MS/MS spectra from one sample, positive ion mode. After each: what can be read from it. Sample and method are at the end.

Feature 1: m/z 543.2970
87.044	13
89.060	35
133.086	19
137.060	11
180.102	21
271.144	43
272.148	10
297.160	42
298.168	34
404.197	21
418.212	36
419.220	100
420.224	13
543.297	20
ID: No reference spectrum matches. No formula scored well. Fragments with one fitting formula: 137.060 C8H9O2+, 133.086 C6H13O3+, 89.060 C4H9O2+, 87.044 C4H7O2+. Possible markers: 133.086 (polyethylene glycol unit), 89.060 (polyethylene glycol unit). Eluted at 215 s.

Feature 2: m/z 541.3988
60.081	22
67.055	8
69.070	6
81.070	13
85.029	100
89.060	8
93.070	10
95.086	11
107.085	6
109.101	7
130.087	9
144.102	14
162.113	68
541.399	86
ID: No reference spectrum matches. Tentative formulas, best first: C33H53N2O4+ (93% of fragment height). Fragments with one fitting formula: 162.113 C7H16NO3+, 144.102 C7H14NO2+, 130.087 C6H12NO2+, 109.101 C8H13+, 107.085 C8H11+, 95.086 C7H11+, 93.070 C7H9+, 89.060 C4H9O2+, 85.029 C4H5O2+, 81.070 C6H9+, 69.070 C5H9+, 67.055 C5H7+, 60.081 C3H10N+. Possible markers: 85.029 (the acylcarnitine marker). Eluted at 245 s.

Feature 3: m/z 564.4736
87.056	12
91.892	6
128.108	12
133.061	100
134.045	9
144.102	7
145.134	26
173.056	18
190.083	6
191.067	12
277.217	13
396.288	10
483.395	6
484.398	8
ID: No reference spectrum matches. Tentative formulas, best first: C33H62N3O4+ (68% of fragment height). Fragments with one fitting formula: 173.056 C6H9N2O4+, 145.134 C7H17N2O+, 144.102 C7H14NO2+, 128.108 C7H14NO+, 87.056 C3H7N2O+. Eluted at 246 s.

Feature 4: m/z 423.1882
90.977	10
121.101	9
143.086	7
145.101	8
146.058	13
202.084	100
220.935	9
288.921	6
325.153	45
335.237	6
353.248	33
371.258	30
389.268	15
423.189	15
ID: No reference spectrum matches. No formula scored well. Fragments with one fitting formula: 145.101 C11H13+, 143.086 C11H11+, 121.101 C9H13+. Eluted at 215 s.

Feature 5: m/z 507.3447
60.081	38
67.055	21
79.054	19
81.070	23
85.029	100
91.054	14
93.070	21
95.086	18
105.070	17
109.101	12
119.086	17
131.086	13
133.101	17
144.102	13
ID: [M+H]+ of C28H46N2O6; probably Asn-UDCA, CC(CCC(=O)NC(CC(N)=O)C(=O)O)C1CCC2C3C(O)CC4CC(O)CCC4(C)C3CCC12C or a near isomer. This scan alone may not settle the call. Estimated probability 0.70. Eluted at 251 s.
Annotated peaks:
- 144.102 = C7H14NO2+
- 133.101 = C10H13+
- 131.086 = C10H11+
- 119.086 = C9H11+
- 109.101 = C8H13+
- 105.070 = C8H9+
- 95.086 = C7H11+
- 93.070 = C7H9+
- 91.054 = C7H7+
- 85.029 = C4H5O2+
- 81.070 = C6H9+
- 79.054 = C6H7+
- 67.055 = C5H7+
- 60.081 = C3H10N+

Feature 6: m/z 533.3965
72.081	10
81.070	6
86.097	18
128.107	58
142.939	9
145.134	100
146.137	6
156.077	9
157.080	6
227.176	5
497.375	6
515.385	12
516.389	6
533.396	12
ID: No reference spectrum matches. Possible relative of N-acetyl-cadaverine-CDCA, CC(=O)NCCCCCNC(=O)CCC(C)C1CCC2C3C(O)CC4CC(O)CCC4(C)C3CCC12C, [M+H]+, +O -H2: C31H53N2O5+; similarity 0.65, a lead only. Tentative formulas, best first: C31H53N2O5+ (66% of fragment height). Losses from the precursor: H2O to 515.385. Fragments with one fitting formula: 156.077 C6H10N3O2+, 145.134 C7H17N2O+, 128.107 C7H14NO+, 86.097 C5H12N+, 81.070 C6H9+, 72.081 C4H10N+. Possible markers: 86.097 (leucine or isoleucine immonium). Eluted at 229 s.

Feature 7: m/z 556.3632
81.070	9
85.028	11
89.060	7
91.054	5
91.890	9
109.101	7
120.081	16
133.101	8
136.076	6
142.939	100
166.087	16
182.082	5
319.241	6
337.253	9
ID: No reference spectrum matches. No formula scored well. Fragments with one fitting formula: 166.087 C9H12NO2+, 136.076 C8H10NO+, 133.101 C10H13+, 120.081 C8H10N+, 109.101 C8H13+, 91.054 C7H7+, 89.060 C4H9O2+, 85.028 C4H5O2+, 81.070 C6H9+. Possible markers: 120.081 (phenylalanine immonium). Eluted at 247 s.

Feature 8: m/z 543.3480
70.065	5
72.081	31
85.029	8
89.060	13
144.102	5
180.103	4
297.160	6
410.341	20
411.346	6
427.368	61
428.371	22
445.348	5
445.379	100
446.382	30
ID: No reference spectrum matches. No formula scored well. Fragments with one fitting formula: 89.060 C4H9O2+, 85.029 C4H5O2+, 72.081 C4H10N+. Eluted at 222 s.

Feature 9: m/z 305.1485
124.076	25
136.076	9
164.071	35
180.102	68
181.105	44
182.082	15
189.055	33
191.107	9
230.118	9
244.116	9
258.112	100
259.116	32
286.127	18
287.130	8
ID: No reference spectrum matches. No formula scored well. Fragments with one fitting formula: 136.076 C8H10NO+, 124.076 C7H10NO+. Eluted at 178 s.

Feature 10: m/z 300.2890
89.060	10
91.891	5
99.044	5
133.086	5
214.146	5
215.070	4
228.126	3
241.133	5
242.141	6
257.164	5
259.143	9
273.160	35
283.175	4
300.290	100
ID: Best ion formula, uncertain: C18H38NO2+. This scan alone may not settle the call. Eluted at 234 s.

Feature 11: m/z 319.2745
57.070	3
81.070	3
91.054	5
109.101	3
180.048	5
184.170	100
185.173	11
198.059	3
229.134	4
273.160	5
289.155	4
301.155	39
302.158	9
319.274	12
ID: Best ion formula, uncertain: C20H35N2O+. Estimated probability 0.80. Eluted at 219 s.
Annotated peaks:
- 319.274 = C20H35N2O+ precursor
- 184.170 = C11H22NO+ (C9H13N lost)
- 91.054 = C7H7+
Candidates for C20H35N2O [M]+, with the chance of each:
- benzyl-dimethyl-[2-(nonanoylamino)ethyl]azanium, CCCCCCCCC(=O)NCC[N+](C)(C)Cc1ccccc1 (5%)
- benzyl-dimethyl-[2-(octanoylamino)propyl]azanium, CCCCCCCC(=O)NC(C)C[N+](C)(C)Cc1ccccc1 (5%)
- none of these (90%)

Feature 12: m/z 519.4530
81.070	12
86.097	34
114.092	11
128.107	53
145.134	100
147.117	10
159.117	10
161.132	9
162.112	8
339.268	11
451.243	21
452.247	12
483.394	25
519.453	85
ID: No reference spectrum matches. Tentative formulas, best first: C32H59N2O3+ (76% of fragment height). Fragments with one fitting formula: 161.132 C12H17+, 159.117 C12H15+, 147.117 C11H15+, 145.134 C7H17N2O+, 128.107 C7H14NO+, 114.092 C6H12NO+, 86.097 C5H12N+, 81.070 C6H9+. Possible markers: 86.097 (leucine or isoleucine immonium). Eluted at 242 s.

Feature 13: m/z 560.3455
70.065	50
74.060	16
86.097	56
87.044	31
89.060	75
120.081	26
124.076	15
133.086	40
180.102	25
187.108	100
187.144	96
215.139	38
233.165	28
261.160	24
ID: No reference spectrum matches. Tentative formulas, best first: C27H51N3O7P+ (96% of fragment height). Fragments with one fitting formula: 133.086 C6H13O3+, 124.076 C7H10NO+, 120.081 C8H10N+, 89.060 C4H9O2+, 87.044 C4H7O2+, 86.097 C5H12N+, 74.060 C3H8NO+, 70.065 C4H8N+. Possible markers: 133.086 (polyethylene glycol unit), 120.081 (phenylalanine immonium), 89.060 (polyethylene glycol unit). Eluted at 188 s.

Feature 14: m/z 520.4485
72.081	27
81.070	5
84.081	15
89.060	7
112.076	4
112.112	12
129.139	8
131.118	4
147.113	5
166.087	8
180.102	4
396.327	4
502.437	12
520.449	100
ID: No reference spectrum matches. No formula scored well. Fragments with one fitting formula: 166.087 C9H12NO2+, 147.113 C6H15N2O2+, 131.118 C6H15N2O+, 129.139 C7H17N2+, 112.112 C7H14N+, 112.076 C6H10NO+, 89.060 C4H9O2+, 84.081 C5H10N+, 81.070 C6H9+, 72.081 C4H10N+. Possible markers: 89.060 (polyethylene glycol unit), 84.081 (lysine or pipecolate immonium). Eluted at 214 s.

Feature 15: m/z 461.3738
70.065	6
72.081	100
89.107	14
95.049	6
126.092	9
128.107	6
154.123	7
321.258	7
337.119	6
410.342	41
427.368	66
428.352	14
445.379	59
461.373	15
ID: [M+H-H2O]+ of C28H50N2O4; probably Putrescine-CA, CC(CCC(=O)NCCCCN)C1CCC2C3C(O)CC4CC(O)CCC4(C)C3CC(O)C12C or a near isomer. Eluted at 232 s.

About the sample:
Organism: Homo sapiens
Mass spectrometer: Q Exactive
Study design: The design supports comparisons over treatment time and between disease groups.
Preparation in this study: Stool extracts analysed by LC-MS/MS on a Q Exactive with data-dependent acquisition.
Clinical group: ulcerative colitis
Material: feces
Time: week 2
Study: Untargeted Metabolomics Samples UCSD
